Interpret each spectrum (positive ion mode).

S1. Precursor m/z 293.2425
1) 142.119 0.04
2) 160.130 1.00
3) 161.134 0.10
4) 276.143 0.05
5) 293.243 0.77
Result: Ion formula probably C14H33N2O4+. A better scan would help confirm this. Some main peaks are unassigned, so the spectrum may be mixed. Retention 0.4 min.

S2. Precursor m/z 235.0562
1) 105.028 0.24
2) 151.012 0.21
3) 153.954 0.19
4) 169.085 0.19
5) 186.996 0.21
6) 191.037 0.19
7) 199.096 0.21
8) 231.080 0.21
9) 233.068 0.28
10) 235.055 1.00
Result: The ion is C10H12NaO5+. Another ion of the same compound would help confirm this. Retention 1.2 min.

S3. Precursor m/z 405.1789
1) 181.052 0.10
2) 199.059 0.20
3) 217.075 0.15 "C15H9N2+ loss of C9H16O4"
4) 218.077 0.10
5) 227.061 0.09
6) 235.082 0.10
7) 245.070 1.00 "C16H9N2O+ loss of C8H16O3"
8) 263.079 0.72 "C16H11N2O2+ loss of C8H14O2"
9) 341.163 0.12 "C23H21N2O+ loss of CH2O2 + H2O"
10) 359.176 0.25 "C23H23N2O2+ loss of CH2O2"
Result: Ion formula probably C24H25N2O4+. A better scan would help confirm this. (p = 0.76). Retention 1.5 min.

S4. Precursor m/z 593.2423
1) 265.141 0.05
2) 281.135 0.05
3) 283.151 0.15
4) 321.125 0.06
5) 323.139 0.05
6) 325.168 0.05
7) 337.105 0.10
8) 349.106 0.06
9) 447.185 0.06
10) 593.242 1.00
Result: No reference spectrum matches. No formula scored well. Mass differences fit C6H10O4 to 447.185. Retention 2.4 min.

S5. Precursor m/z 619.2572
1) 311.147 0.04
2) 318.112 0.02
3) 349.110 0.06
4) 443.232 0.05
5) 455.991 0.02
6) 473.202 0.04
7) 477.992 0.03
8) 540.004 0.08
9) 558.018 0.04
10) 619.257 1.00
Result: The ion is C26H44NaO15+. Another ion of the same compound would help confirm this. Retention 2.6 min.

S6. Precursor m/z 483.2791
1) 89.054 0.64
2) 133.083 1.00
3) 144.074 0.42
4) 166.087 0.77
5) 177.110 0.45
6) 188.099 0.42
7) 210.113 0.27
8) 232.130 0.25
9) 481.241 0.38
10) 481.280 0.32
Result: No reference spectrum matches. No formula scored well. Retention 2.9 min.

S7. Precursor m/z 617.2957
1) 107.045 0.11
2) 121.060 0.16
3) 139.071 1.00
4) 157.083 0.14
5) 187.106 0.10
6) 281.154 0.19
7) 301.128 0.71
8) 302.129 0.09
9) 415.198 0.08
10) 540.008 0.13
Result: Ion formula probably C33H45O11+. A better scan would help confirm this. Some main peaks are unassigned, so the spectrum may be mixed. Retention 3.1 min.

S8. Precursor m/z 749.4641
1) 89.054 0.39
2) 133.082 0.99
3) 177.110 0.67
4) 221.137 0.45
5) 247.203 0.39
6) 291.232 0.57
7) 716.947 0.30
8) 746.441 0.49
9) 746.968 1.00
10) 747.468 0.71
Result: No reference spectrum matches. No formula scored well. Retention 4.6 min.

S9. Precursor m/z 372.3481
1) 283.262 1.00 "C18H35O2+ loss of C4H11NO"
2) 284.268 0.13
3) 370.303 0.24
4) 372.349 0.89 "C22H46NO3+ (precursor)"
Result: [M]+ of C22H46NO3; a weak lead is 2-hexadecanoyloxyethyl-(2-hydroxyethyl)-dimethylazanium, CCCCCCCCCCCCCCCC(=O)OCC[N+](C)(C)CCO or something close to it. Class: Organonitrogen compounds. (p = 0.61). Retention 5.0 min.
Structure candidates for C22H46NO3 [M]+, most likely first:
- 2-hexadecanoyloxyethyl-(2-hydroxyethyl)-dimethylazanium, CCCCCCCCCCCCCCCC(=O)OCC[N+](C)(C)CCO: 0.61
- not listed: 0.39

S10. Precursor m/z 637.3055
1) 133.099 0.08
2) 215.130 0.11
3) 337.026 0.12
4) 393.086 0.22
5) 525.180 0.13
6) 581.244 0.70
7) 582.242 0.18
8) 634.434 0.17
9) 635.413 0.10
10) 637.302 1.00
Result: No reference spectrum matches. No formula scored well. Mass differences fit C4H8 to 581.244. Retention 5.3 min.

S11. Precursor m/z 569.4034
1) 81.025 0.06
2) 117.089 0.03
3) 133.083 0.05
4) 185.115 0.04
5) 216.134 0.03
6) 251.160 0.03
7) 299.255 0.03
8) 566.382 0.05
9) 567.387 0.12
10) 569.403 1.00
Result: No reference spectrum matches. No formula scored well. Retention 5.3 min.

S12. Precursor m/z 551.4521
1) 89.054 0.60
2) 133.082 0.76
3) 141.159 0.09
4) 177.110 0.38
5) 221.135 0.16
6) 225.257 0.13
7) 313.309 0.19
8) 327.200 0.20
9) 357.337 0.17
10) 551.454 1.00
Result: Likely formula C30H62O8 ([M+H]+, ion C30H63O8+). Retention 5.7 min.

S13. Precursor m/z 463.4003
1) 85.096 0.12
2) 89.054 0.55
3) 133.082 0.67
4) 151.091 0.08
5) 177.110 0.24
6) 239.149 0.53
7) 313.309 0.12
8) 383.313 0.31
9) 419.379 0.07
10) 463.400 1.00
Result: Ion formula probably C26H55O6+. Retention 5.7 min.

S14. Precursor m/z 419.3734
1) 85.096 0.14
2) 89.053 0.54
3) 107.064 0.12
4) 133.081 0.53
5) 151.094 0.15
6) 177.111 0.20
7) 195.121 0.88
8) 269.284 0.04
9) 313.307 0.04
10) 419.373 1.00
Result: Likely formula C24H50O5 ([M+H]+, ion C24H51O5+). Retention 5.7 min.

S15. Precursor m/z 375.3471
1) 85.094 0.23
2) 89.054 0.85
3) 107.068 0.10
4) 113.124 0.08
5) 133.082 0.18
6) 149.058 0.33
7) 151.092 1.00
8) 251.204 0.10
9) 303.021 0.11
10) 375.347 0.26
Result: Ion formula probably C22H47O4+. A better scan would help confirm this. Some main peaks are unassigned, so the spectrum may be mixed. Retention 5.7 min.

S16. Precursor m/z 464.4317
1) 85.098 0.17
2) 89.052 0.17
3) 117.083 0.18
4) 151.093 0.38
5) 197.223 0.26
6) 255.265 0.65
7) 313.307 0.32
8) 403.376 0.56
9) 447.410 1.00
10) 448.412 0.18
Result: Ion formula probably C26H58NO5+. Another ion of the same compound would help confirm this. Retention 6.1 min.

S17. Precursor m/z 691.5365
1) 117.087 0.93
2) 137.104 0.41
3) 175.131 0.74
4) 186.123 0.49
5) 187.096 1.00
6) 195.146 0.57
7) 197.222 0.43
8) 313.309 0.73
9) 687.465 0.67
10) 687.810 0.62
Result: Ion formula probably C38H75O10+. Another ion of the same compound would help confirm this. Some main peaks are unassigned, so the spectrum may be mixed. Retention 6.3 min.

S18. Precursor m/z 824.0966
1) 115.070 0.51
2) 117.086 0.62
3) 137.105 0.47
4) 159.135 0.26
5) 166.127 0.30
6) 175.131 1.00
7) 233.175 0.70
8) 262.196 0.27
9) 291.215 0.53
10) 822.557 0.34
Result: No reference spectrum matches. No formula scored well. Retention 6.4 min.

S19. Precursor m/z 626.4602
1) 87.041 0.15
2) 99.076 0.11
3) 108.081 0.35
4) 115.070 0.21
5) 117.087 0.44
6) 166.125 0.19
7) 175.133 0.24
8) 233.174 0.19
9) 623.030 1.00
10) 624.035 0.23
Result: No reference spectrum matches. No formula scored well. By mass alone: 108.081 C7H10N+. Retention 7.3 min.

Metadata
Source: Homo sapiens
Instrument: maXis
Material: skin
Clinical group: healthy
Project: DrugMetabolism
